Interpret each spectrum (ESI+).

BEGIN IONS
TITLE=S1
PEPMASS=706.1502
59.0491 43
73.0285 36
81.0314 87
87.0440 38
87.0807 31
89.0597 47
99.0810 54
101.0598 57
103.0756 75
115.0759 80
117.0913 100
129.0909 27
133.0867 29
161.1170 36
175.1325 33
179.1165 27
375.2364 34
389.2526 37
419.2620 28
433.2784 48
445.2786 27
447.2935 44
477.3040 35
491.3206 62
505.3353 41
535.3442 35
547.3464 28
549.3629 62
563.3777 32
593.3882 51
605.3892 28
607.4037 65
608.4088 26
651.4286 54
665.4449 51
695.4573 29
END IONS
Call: Fragments with one fitting formula: 133.0867 C6H13O3+, 129.0909 C7H13O2+, 117.0913 C6H13O2+, 115.0759 C6H11O2+, 103.0756 C5H11O2+, 101.0598 C5H9O2+, 99.0810 C6H11O+, 89.0597 C4H9O2+, 87.0807 C5H11O+, 87.0440 C4H7O2+, 73.0285 C3H5O2+, 59.0491 C3H7O+. Eluted at 38.9 min.

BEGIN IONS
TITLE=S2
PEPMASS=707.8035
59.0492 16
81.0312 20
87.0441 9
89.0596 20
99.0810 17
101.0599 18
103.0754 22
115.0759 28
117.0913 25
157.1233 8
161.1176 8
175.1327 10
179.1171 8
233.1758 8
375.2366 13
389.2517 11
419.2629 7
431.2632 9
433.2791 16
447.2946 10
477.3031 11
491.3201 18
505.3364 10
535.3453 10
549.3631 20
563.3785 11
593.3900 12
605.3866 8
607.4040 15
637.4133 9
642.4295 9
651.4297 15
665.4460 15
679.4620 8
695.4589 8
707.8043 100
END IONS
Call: Fragments with one fitting formula: 161.1176 C8H17O3+, 117.0913 C6H13O2+, 115.0759 C6H11O2+, 103.0754 C5H11O2+, 101.0599 C5H9O2+, 99.0810 C6H11O+, 89.0596 C4H9O2+, 87.0441 C4H7O2+, 59.0492 C3H7O+. Eluted at 38.7 min.

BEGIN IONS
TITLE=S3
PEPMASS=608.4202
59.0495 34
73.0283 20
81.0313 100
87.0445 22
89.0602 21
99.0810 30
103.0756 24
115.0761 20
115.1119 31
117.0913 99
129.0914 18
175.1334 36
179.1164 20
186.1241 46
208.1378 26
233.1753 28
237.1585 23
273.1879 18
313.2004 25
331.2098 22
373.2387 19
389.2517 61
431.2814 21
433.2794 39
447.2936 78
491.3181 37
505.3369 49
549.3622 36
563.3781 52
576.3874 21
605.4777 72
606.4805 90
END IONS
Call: Fragments with one fitting formula: 129.0914 C7H13O2+, 117.0913 C6H13O2+, 115.1119 C7H15O+, 115.0761 C6H11O2+, 103.0756 C5H11O2+, 99.0810 C6H11O+, 89.0602 C4H9O2+, 87.0445 C4H7O2+, 73.0283 C3H5O2+, 59.0495 C3H7O+. Eluted at 38.9 min.

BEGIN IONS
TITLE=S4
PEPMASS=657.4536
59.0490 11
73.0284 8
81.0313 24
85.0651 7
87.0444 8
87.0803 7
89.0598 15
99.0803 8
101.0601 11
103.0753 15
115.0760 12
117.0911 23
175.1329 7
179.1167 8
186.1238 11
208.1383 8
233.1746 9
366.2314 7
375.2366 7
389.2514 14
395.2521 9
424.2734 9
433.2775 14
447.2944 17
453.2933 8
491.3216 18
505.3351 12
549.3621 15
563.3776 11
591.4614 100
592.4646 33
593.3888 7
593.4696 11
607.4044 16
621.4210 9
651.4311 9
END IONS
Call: Best ion formula, uncertain: C34H66NaO10+. This spectrum alone may not be enough to confirm it. (p = 0.67). Eluted at 38.8 min.
Annotated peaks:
- m/z 59.0490 C3H7O+
- m/z 73.0284 C3H5O2+
- m/z 81.0313 C3H6NaO+
- m/z 85.0651 C5H9O+
- m/z 87.0444 C4H7O2+
- m/z 87.0803 C5H11O+
- m/z 99.0803 C6H11O+
- m/z 101.0601 C5H9O2+
- m/z 103.0753 C5H11O2+
- m/z 115.0760 C6H11O2+
- m/z 117.0911 C6H13O2+
- m/z 175.1329 C9H19O3+
- m/z 233.1746 C12H25O4+
- m/z 375.2366 C17H36NaO7+
- m/z 389.2514 C18H38NaO7+
- m/z 433.2775 C20H42NaO8+
- m/z 505.3351 C24H50NaO9+
- m/z 563.3776 C27H56NaO10+
Candidates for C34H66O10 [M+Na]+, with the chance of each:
- CCCCCCCCCCCCCCCCCC(=O)OCCOCCOCCOCCOCCOCCOCCOC(C)=O: 0.41
- other: 0.59

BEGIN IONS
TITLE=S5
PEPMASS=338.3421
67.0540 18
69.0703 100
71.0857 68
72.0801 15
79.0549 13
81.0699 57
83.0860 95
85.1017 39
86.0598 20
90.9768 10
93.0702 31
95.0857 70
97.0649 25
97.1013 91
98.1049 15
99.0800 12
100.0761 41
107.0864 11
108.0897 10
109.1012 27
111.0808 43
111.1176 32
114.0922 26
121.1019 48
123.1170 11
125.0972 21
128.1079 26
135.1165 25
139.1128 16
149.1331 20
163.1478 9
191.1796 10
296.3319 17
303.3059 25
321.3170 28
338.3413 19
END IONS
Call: C22H44NO+; most likely C22H43NO as [M+H]+. No structure assigned. Likely class: Fatty Acyls. (p = 0.93). Eluted at 39.1 min.
Annotated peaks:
- m/z 67.0540 C5H7+
- m/z 69.0703 C5H9+
- m/z 71.0857 C5H11+
- m/z 72.0801 C4H10N+
- m/z 79.0549 C6H7+
- m/z 81.0699 C6H9+
- m/z 83.0860 C6H11+
- m/z 85.1017 C6H13+
- m/z 86.0598 C4H8NO+
- m/z 93.0702 C7H9+
- m/z 95.0857 C7H11+
- m/z 97.0649 C6H9O+
- m/z 97.1013 C7H13+
- m/z 99.0800 C6H11O+
- m/z 100.0761 C5H10NO+
- m/z 107.0864 C8H11+
- m/z 109.1012 C8H13+
- m/z 111.0808 C7H11O+
- m/z 111.1176 C8H15+
- m/z 114.0922 C6H12NO+
- m/z 121.1019 C9H13+
- m/z 123.1170 C9H15+
- m/z 125.0972 C8H13O+
- m/z 128.1079 C7H14NO+
- m/z 135.1165 C10H15+
- m/z 139.1128 C9H15O+
- m/z 149.1331 C11H17+
- m/z 163.1478 C12H19+
- m/z 296.3319 C20H42N+
- m/z 303.3059 C22H39+
- m/z 338.3413 precursor

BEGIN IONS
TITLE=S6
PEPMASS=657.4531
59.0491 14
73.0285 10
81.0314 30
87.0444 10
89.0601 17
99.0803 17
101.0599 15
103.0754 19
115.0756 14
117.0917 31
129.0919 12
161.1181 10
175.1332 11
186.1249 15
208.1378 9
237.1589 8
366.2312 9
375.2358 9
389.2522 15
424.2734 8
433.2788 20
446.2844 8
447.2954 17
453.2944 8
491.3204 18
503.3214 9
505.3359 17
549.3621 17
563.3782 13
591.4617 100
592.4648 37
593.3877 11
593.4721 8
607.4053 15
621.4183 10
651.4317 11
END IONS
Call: Best ion formula, uncertain: C34H66NaO10+. This spectrum alone may not be enough to confirm it. (p = 0.53). Eluted at 38.7 min.
Annotated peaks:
- m/z 59.0491 C3H7O+
- m/z 73.0285 C3H5O2+
- m/z 81.0314 C3H6NaO+
- m/z 87.0444 C4H7O2+
- m/z 99.0803 C6H11O+
- m/z 101.0599 C5H9O2+
- m/z 103.0754 C5H11O2+
- m/z 115.0756 C6H11O2+
- m/z 117.0917 C6H13O2+
- m/z 129.0919 C7H13O2+
- m/z 161.1181 C8H17O3+
- m/z 175.1332 C9H19O3+
- m/z 375.2358 C17H36NaO7+
- m/z 389.2522 C18H38NaO7+
- m/z 447.2954 C23H43O8+
- m/z 505.3359 C24H50NaO9+
Candidates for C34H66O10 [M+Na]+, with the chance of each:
- CCCCCCCCCCCCCCCCCC(=O)OCCOCCOCCOCCOCCOCCOCCOC(C)=O: 0.30
- other: 0.70

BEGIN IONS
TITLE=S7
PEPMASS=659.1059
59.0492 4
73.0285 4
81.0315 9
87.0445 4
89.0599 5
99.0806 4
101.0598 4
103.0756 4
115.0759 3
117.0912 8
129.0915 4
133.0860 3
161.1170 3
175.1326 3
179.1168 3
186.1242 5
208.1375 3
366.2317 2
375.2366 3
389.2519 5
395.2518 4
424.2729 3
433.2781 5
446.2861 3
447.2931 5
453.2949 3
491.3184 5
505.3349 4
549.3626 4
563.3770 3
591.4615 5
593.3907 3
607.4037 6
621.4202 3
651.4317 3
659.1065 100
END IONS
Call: Fragments with one fitting formula: 133.0860 C6H13O3+, 129.0915 C7H13O2+, 117.0912 C6H13O2+, 115.0759 C6H11O2+, 103.0756 C5H11O2+, 101.0598 C5H9O2+, 99.0806 C6H11O+, 89.0599 C4H9O2+, 87.0445 C4H7O2+, 73.0285 C3H5O2+, 59.0492 C3H7O+. Eluted at 39.2 min.

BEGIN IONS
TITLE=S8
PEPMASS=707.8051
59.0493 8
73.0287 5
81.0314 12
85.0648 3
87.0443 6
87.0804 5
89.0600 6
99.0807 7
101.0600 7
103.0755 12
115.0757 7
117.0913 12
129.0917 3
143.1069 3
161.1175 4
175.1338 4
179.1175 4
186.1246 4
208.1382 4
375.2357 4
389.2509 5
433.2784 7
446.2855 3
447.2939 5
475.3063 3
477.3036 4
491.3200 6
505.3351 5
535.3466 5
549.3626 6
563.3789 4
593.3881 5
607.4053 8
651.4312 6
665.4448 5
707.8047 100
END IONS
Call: Fragments with one fitting formula: 161.1175 C8H17O3+, 143.1069 C8H15O2+, 129.0917 C7H13O2+, 117.0913 C6H13O2+, 115.0757 C6H11O2+, 103.0755 C5H11O2+, 101.0600 C5H9O2+, 99.0807 C6H11O+, 89.0600 C4H9O2+, 87.0804 C5H11O+, 87.0443 C4H7O2+, 85.0648 C5H9O+, 73.0287 C3H5O2+, 59.0493 C3H7O+. Eluted at 39.3 min.

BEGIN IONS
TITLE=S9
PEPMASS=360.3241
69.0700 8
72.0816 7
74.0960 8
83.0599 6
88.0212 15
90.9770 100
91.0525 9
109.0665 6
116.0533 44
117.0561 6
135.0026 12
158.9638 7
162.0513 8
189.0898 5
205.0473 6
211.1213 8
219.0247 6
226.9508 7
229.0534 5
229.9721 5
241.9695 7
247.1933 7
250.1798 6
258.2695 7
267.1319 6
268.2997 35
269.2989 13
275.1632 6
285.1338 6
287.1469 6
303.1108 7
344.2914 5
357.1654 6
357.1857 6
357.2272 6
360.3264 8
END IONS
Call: Best ion formula, uncertain: C22H43NNaO+. Another ion of the same compound would help confirm this. Much of the strong signal is not assigned to this ion. Eluted at 39.2 min.

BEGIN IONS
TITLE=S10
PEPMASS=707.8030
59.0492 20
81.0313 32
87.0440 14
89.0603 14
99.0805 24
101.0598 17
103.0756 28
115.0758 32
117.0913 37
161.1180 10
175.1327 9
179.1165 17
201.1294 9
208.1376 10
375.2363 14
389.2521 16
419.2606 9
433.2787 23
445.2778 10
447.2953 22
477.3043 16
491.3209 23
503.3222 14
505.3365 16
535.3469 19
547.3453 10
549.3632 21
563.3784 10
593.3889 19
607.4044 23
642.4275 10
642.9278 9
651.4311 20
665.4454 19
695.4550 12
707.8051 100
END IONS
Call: Fragments with one fitting formula: 161.1180 C8H17O3+, 117.0913 C6H13O2+, 115.0758 C6H11O2+, 103.0756 C5H11O2+, 101.0598 C5H9O2+, 99.0805 C6H11O+, 89.0603 C4H9O2+, 87.0440 C4H7O2+, 59.0492 C3H7O+. Eluted at 38.7 min.

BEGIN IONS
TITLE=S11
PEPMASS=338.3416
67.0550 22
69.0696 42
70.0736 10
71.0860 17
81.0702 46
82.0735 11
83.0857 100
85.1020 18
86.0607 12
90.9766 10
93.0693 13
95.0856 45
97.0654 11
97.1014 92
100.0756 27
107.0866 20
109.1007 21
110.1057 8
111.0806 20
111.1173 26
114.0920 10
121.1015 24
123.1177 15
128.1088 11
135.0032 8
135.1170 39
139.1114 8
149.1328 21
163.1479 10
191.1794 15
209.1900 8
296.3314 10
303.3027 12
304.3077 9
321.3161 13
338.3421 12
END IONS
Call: C22H44NO+; most likely C22H43NO as [M+H]+. No structure assigned. Likely class: Fatty Acyls. (p = 0.93). Eluted at 39.1 min.
Annotated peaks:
- m/z 67.0550 C5H7+
- m/z 69.0696 C5H9+
- m/z 71.0860 C5H11+
- m/z 81.0702 C6H9+
- m/z 83.0857 C6H11+
- m/z 85.1020 C6H13+
- m/z 86.0607 C4H8NO+
- m/z 93.0693 C7H9+
- m/z 95.0856 C7H11+
- m/z 97.0654 C6H9O+
- m/z 97.1014 C7H13+
- m/z 100.0756 C5H10NO+
- m/z 107.0866 C8H11+
- m/z 109.1007 C8H13+
- m/z 111.0806 C7H11O+
- m/z 111.1173 C8H15+
- m/z 114.0920 C6H12NO+
- m/z 121.1015 C9H13+
- m/z 123.1177 C9H15+
- m/z 135.1170 C10H15+
- m/z 139.1114 C9H15O+
- m/z 149.1328 C11H17+
- m/z 163.1479 C12H19+
- m/z 209.1900 C14H25O+
- m/z 296.3314 C20H42N+
- m/z 321.3161 C22H41O+
- m/z 338.3421 precursor

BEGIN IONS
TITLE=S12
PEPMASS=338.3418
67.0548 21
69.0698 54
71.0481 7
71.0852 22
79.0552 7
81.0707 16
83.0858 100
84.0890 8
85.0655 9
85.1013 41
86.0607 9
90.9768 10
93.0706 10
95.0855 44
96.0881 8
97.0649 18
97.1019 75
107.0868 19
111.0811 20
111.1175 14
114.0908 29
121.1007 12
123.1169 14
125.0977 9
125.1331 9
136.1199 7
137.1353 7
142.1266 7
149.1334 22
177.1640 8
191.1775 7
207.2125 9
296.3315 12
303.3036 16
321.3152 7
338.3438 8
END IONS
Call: C22H44NO+; most likely C22H43NO as [M+H]+. No structure assigned. Likely class: Fatty Acyls. (p = 0.89). Eluted at 39.1 min.
Annotated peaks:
- m/z 67.0548 C5H7+
- m/z 69.0698 C5H9+
- m/z 71.0852 C5H11+
- m/z 79.0552 C6H7+
- m/z 81.0707 C6H9+
- m/z 83.0858 C6H11+
- m/z 85.0655 C5H9O+
- m/z 85.1013 C6H13+
- m/z 86.0607 C4H8NO+
- m/z 93.0706 C7H9+
- m/z 95.0855 C7H11+
- m/z 97.0649 C6H9O+
- m/z 97.1019 C7H13+
- m/z 111.0811 C7H11O+
- m/z 111.1175 C8H15+
- m/z 114.0908 C6H12NO+
- m/z 121.1007 C9H13+
- m/z 123.1169 C9H15+
- m/z 125.1331 C9H17+
- m/z 149.1334 C11H17+
- m/z 177.1640 C13H21+
- m/z 296.3315 C20H42N+
- m/z 321.3152 C22H41O+
- m/z 338.3438 precursor

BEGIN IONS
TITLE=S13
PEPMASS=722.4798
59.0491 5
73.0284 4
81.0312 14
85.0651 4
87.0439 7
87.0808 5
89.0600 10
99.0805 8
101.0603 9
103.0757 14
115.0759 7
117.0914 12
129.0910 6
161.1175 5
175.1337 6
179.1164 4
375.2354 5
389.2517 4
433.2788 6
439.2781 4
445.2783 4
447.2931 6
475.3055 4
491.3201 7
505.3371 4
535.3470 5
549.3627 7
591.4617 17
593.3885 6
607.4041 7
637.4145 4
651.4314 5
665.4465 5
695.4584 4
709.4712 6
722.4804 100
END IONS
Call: Fragments with one fitting formula: 161.1175 C8H17O3+, 129.0910 C7H13O2+, 117.0914 C6H13O2+, 115.0759 C6H11O2+, 103.0757 C5H11O2+, 101.0603 C5H9O2+, 99.0805 C6H11O+, 89.0600 C4H9O2+, 87.0808 C5H11O+, 87.0439 C4H7O2+, 85.0651 C5H9O+, 73.0284 C3H5O2+, 59.0491 C3H7O+. Eluted at 38.8 min.

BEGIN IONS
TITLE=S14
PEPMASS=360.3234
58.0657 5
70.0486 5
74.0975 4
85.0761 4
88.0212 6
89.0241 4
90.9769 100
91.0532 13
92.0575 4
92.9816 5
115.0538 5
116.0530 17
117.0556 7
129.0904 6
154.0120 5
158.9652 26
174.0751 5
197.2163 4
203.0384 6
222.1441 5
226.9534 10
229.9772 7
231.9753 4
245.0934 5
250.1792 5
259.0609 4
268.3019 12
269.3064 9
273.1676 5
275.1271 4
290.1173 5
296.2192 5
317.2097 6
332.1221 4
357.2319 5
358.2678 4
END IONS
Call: Best ion formula, uncertain: C22H43NNaO+. Another ion of the same compound would help confirm this. Much of the strong signal is not assigned to this ion. Eluted at 39.2 min.

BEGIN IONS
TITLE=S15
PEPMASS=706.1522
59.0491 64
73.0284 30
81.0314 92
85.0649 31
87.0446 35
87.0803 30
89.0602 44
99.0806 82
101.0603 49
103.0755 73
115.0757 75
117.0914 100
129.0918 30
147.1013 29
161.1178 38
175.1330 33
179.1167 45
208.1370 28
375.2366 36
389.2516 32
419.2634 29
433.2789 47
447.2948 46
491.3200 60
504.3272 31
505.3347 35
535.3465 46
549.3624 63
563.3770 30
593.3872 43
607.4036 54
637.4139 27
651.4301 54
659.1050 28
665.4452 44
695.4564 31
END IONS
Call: Fragments with one fitting formula: 161.1178 C8H17O3+, 129.0918 C7H13O2+, 117.0914 C6H13O2+, 115.0757 C6H11O2+, 103.0755 C5H11O2+, 101.0603 C5H9O2+, 99.0806 C6H11O+, 89.0602 C4H9O2+, 87.0803 C5H11O+, 87.0446 C4H7O2+, 85.0649 C5H9O+, 73.0284 C3H5O2+, 59.0491 C3H7O+. Eluted at 39.0 min.

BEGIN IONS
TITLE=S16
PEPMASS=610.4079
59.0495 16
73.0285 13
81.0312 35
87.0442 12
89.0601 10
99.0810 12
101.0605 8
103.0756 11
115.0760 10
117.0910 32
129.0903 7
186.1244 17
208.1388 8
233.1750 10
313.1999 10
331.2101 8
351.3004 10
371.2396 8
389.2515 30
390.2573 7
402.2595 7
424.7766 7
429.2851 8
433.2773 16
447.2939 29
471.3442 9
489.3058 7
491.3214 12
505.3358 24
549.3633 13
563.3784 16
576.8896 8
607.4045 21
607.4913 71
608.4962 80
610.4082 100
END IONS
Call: Fragments with one fitting formula: 117.0910 C6H13O2+, 115.0760 C6H11O2+, 103.0756 C5H11O2+, 99.0810 C6H11O+, 89.0601 C4H9O2+, 87.0442 C4H7O2+, 73.0285 C3H5O2+, 59.0495 C3H7O+. Eluted at 38.6 min.

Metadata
Sample origin: Streptomyces
Mass spectrometer: maXis
Preparation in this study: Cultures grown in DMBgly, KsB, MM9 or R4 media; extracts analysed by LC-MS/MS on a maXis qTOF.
Strain: SW4
Medium: R4
Title: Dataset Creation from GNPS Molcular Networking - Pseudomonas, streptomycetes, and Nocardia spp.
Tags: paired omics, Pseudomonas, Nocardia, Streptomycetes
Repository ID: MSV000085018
